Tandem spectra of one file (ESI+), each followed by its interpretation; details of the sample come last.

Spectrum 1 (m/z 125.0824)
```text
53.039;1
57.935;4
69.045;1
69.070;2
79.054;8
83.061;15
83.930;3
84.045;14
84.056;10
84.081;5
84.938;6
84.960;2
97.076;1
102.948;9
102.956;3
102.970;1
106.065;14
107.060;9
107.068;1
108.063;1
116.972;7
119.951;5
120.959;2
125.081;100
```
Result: Ion formula probably C5H9N4+. A better scan would help confirm this. It comes off at 528 s.

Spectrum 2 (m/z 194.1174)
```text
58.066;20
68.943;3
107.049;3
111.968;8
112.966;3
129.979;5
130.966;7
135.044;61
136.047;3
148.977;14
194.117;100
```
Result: Tentatively (4-carboxyphenyl)methyl-trimethylazanium, C[N+](C)(C)Cc1ccc(C(=O)O)cc1 (C11H16NO2, [M]+). (p = 0.53). It comes off at 528 s.
Peak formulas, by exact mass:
  58.066 C3H8N+ (C8H8O2 lost)
  107.049 C7H7O+ (C4H9NO lost)
  135.044 C8H7O2+ (C3H9N lost)
  194.117 C11H16NO2+ (precursor)
Ranked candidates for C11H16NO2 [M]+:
  (4-carboxyphenyl)methyl-trimethylazanium, C[N+](C)(C)Cc1ccc(C(=O)O)cc1: 53%
  none of these: 47%

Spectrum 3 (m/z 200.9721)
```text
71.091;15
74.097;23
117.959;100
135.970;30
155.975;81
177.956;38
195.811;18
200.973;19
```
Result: Reads as inorganic or metal-containing ion. (p = 0.80). It comes off at 529 s.

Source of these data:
Species: Rattus norvegicus
Acquired on: Q Exactive
Preparation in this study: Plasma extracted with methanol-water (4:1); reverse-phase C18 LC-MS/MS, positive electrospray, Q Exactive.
Strain: Sprague-Dawley
Extract: methanol-water (4:1)
Light cycle: normal light-dark
Treatment: prebiotic diet
Method: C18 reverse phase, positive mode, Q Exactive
Latitude and longitude as deposited: 40.10 N, 102.50 W
Time: day 60
Material: blood plasma
Project: ONR Primary - Rat - plasma
Keywords: GNPS, ONR, sleep, metabolomics
